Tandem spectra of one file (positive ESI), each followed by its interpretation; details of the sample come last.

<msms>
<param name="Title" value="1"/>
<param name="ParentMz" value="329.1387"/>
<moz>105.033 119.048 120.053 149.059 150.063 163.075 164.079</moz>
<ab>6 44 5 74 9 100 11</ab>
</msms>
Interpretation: Ion C19H21O5+, likely [M+H]+ of C19H20O5; structure open. This scan alone may not settle the call. Confidence 0.74. Elutes at 5.6 min.
Fragment ions: 163.075 = C10H11O2+; 149.059 = C9H9O2+; 119.048 = C8H7O+; 105.033 = C7H5O+

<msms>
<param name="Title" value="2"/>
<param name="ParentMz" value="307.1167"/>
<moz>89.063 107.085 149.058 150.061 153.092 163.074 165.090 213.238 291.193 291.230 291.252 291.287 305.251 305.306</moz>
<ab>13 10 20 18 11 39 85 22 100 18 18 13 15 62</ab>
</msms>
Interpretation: Best ion formula, uncertain: C16H19O6+. This scan alone may not settle the call. Elutes at 5.7 min.

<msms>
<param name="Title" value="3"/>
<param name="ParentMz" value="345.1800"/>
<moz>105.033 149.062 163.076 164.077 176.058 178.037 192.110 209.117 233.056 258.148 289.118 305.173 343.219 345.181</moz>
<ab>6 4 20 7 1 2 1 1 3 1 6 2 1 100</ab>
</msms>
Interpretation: The ion is C19H25N2O4+. This scan alone may not settle the call. Confidence 0.92. Elutes at 5.7 min.
Fragment ions: 345.181 = precursor; 289.118 = C15H17N2O4+ loss of C4H8; 233.056 = C11H9N2O4+; 209.117 = C12H17O3+; 163.076 = C10H11O2+; 105.033 = C7H5O+

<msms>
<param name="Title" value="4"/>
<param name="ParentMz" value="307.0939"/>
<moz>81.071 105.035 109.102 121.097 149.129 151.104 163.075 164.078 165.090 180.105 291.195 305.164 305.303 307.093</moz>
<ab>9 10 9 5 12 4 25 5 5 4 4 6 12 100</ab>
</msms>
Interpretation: Best ion formula, uncertain: C17H16NaO4+. Elutes at 5.7 min.

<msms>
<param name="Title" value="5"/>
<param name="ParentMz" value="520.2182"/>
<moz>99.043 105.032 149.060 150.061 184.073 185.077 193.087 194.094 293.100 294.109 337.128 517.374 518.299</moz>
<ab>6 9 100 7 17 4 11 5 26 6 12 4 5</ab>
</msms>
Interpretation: Best ion formula, uncertain: C26H34NO10+. This scan alone may not settle the call. Confidence 0.79. Elutes at 5.4 min.
Fragment ions: 337.128 = C17H21O7+; 184.073 = C9H12O4+•; 149.060 = C9H9O2+; 99.043 = C5H7O2+

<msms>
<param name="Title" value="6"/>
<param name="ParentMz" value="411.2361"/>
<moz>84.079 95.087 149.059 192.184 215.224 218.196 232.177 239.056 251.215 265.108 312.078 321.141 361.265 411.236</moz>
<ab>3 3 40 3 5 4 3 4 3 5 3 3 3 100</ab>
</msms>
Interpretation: Best ion formula, uncertain: C20H36NaO7+. Elutes at 5.4 min.
Fragment ions: 411.236 = precursor; 149.059 = C9H9O2+

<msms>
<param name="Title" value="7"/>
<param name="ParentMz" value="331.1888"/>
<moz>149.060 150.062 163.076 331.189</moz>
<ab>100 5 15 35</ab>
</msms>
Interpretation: Best ion formula, uncertain: C18H28NaO4+. This scan alone may not settle the call. Confidence 0.82. Elutes at 5.6 min.
Fragment ions: 331.189 = precursor; 163.076 = C10H11O2+; 149.060 = C9H9O2+

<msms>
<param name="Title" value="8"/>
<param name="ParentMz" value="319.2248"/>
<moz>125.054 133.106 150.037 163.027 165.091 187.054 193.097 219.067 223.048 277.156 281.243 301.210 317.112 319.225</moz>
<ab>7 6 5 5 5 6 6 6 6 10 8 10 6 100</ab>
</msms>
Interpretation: Best ion formula, uncertain: C18H32NaO3+. This scan alone may not settle the call. Elutes at 5.8 min.

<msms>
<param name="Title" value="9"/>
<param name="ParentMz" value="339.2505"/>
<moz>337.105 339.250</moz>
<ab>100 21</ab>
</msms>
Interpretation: Best ion formula, uncertain: C18H36NaO4+. Much of the strong signal is not assigned to this ion. Elutes at 5.4 min.

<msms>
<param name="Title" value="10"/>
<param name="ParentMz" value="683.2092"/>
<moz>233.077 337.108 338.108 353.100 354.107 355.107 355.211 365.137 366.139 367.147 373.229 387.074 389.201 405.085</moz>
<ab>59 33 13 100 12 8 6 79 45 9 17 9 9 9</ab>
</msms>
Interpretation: Best ion formula, uncertain: C36H36NaO12+. This scan alone may not settle the call. Confidence 0.81. Elutes at 5.4 min.
Fragment ions: 367.147 = C29H19+; 354.107 = C18H19NaO6+•; 353.100 = C18H18NaO6+; 338.108 = C27H14+•; 337.108 = C20H17O5+

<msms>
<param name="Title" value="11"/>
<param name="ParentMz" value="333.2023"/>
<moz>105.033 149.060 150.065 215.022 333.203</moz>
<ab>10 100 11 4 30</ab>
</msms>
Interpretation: Best ion formula, uncertain: C18H30NaO4+. This ion alone may not settle the call. Confidence 0.72. Elutes at 5.5 min.
Fragment ions: 333.203 = precursor; 149.060 = C9H9O2+; 105.033 = C7H5O+

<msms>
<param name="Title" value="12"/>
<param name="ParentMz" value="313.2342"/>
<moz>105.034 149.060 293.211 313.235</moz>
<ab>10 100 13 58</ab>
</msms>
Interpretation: Best ion formula, uncertain: C16H34NaO4+. This ion alone may not settle the call. Elutes at 5.5 min.

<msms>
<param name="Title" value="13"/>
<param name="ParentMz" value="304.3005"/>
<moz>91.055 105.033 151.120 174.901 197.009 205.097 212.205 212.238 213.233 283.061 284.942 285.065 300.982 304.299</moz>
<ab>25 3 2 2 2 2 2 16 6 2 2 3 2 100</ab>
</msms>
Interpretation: The ion is C21H38N+. This scan alone may not settle the call. Elutes at 5.6 min.

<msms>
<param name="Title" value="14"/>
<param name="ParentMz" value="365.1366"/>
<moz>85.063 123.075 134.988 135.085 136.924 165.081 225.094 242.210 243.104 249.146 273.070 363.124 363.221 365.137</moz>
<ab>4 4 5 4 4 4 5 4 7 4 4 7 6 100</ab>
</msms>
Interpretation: Best ion formula, uncertain: C20H22NaO5+. This scan alone may not settle the call. Elutes at 5.4 min.

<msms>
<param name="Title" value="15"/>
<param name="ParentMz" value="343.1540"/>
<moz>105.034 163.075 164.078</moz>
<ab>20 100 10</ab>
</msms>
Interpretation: [M+H]+ of C20H22O5; probably Di(propylene glycol) dibenzoate, CC(COCC(C)OC(=O)c1ccccc1)OC(=O)c1ccccc1 or a near isomer. Class: Benzene and substituted derivatives. Confidence 0.84. Elutes at 5.8 min.
Fragment ions: 163.075 = C10H11O2+; 105.034 = C7H5O+
Structure candidates for C20H22O5 [M+H]+, most likely first: Di(propylene glycol) dibenzoate, CC(COCC(C)OC(=O)c1ccccc1)OC(=O)c1ccccc1 (0.34); 2-(2-benzoyloxypropoxy)propyl benzoate, CC(COC(=O)c1ccccc1)OCC(C)OC(=O)c1ccccc1 (0.11); 3-(3-benzoyloxypropoxy)propyl benzoate, O=C(OCCCOCCCOC(=O)c1ccccc1)c1ccccc1 (0.10); 2-(1-benzoyloxypropan-2-yloxy)propyl benzoate, CC(COC(=O)c1ccccc1)OC(C)COC(=O)c1ccccc1 (0.09); none of these (0.36)

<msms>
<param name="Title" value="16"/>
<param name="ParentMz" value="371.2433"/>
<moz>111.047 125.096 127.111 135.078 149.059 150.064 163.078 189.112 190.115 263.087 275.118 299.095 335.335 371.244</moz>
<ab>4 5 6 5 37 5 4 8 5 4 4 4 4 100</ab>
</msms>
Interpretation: Best ion formula, uncertain: C20H35O6+. This scan alone may not settle the call. Confidence 0.78. Elutes at 5.4 min.
Fragment ions: 371.244 = precursor; 189.112 = C9H17O4+; 149.059 = C9H9O2+; 127.111 = C8H15O+; 125.096 = C8H13O+

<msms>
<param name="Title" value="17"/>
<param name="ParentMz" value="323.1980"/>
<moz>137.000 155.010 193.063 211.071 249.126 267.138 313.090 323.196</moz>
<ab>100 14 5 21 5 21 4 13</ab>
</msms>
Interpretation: Tentative formulas, best first: C15H32O5P+, score 0.10. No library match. Elutes at 5.7 min.

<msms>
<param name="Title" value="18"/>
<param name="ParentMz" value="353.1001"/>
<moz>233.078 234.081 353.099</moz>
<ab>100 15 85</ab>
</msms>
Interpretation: Ion C18H18NaO6+, likely [M+Na]+ of C18H18O6; structure open. Confidence 0.77. Elutes at 5.4 min.
Fragment ions: 353.099 = precursor; 233.078 = C11H14NaO4+
Structure candidates for C18H18O6 [M+Na]+, most likely first: O=C(OCCOCCOC(=O)c1ccccc1O)c1ccccc1 (in silico) (0.19); none of these (0.81)

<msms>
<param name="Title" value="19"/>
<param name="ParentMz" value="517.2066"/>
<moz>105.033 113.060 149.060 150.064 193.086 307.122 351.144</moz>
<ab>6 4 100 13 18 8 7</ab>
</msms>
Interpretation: Ion C27H33O10+, likely [M+H]+ of C27H32O10; structure open. Class: Benzene and substituted derivatives. Confidence 0.70. Elutes at 5.7 min.
Fragment ions: 351.144 = C18H23O7+; 193.086 = C11H13O3+; 149.060 = C9H9O2+; 113.060 = C6H9O2+; 105.033 = C7H5O+
Structure candidates for C27H32O10 [M+H]+, most likely first: O=C(CCCC(=O)OCCOCCOC(=O)c1ccccc1)OCCOCCOC(=O)c1ccccc1 (in silico) (0.15); CC(C)(C(=O)OCCOCCOC(=O)c1ccccc1)C(=O)OCCOCCOC(=O)c1ccccc1 (in silico) (0.03); none of these (0.82)

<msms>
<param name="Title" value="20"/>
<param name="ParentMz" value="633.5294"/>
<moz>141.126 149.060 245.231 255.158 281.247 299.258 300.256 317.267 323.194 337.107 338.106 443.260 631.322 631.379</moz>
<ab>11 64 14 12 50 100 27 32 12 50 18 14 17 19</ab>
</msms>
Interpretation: Best ion formula, uncertain: C36H73O8+. Elutes at 5.5 min.

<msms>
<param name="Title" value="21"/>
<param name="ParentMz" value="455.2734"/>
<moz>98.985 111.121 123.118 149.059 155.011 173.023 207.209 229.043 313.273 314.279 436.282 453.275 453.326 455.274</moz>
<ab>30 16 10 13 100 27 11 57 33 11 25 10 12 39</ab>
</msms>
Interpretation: No formula scored well. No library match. Elutes at 5.7 min.

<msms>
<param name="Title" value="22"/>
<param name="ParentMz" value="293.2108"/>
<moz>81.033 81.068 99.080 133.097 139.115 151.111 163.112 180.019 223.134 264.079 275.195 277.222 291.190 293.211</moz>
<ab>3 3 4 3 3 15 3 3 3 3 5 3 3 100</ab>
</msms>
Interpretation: Best ion formula, uncertain: C18H29O3+. Elutes at 5.5 min.

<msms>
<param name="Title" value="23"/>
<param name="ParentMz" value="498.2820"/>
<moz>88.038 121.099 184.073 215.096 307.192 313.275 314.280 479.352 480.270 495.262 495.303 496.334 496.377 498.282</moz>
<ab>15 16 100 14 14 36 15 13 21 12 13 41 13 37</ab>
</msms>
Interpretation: The ion is C22H45NO9P+. This scan alone may not settle the call. Elutes at 5.7 min.

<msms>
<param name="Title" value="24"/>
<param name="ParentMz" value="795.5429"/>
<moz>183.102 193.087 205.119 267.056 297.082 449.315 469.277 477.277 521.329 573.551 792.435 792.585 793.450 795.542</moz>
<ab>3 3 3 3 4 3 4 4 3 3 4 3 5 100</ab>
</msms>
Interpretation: Best ion formula, uncertain: C39H80NaO14+. This ion alone may not settle the call. Elutes at 5.8 min.

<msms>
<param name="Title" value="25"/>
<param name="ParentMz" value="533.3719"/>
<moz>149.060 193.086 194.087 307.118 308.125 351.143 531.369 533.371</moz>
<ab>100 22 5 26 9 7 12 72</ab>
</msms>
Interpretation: Tentative formulas, best first: C27H54N2O6P+, score 0.35. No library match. Elutes at 5.6 min.

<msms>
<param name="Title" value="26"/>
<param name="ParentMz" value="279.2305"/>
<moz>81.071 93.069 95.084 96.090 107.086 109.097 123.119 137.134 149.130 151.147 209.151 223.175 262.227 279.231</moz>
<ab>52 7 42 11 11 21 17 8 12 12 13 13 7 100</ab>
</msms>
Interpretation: Low-mass fragments fit 107.086 C8H11+, 93.069 C7H9+. No formula scored well. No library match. Elutes at 5.8 min.

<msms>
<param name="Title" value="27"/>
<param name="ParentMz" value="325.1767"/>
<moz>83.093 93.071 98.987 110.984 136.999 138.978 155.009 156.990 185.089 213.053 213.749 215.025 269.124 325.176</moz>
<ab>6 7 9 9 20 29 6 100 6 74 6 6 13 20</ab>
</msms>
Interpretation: Ion C14H30O6P+, likely [M+H]+ of C14H29O6P; structure open. This scan alone may not settle the call. Confidence 0.82. Elutes at 5.7 min.
Fragment ions: 156.990 = C2H6O6P+; 155.009 = C3H8O5P+; 138.978 = C2H4O5P+; 136.999 = C3H6O4P+; 110.984 = CH4O4P+

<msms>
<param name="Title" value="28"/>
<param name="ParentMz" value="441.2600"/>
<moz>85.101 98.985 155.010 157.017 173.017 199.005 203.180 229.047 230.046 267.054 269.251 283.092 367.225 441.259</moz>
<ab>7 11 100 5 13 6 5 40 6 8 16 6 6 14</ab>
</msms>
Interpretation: Tentatively the lipid LPG O-14:1 (C20H41O8P, [M+H]+). This scan alone may not settle the call. Confidence 0.67. Elutes at 5.5 min.
Fragment ions: 441.259 = precursor; 367.225 = C17H36O6P+ loss of C3H6O2; 229.047 = C6H14O7P+; 155.010 = C3H8O5P+; 98.985 = H4O4P+; 85.101 = C6H13+

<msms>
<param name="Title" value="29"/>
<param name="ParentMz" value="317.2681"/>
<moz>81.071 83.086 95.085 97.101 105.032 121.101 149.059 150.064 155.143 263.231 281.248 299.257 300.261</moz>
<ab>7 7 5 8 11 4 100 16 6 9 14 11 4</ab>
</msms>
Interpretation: The ion is C18H37O4+. This scan alone may not settle the call. Elutes at 5.5 min.

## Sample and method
Organism or sample type: Homo sapiens
Acquired on: maXis
Material: feces
Data set: Danone fermentation study
Tags: fecal, fermentation, fermented foods
MassIVE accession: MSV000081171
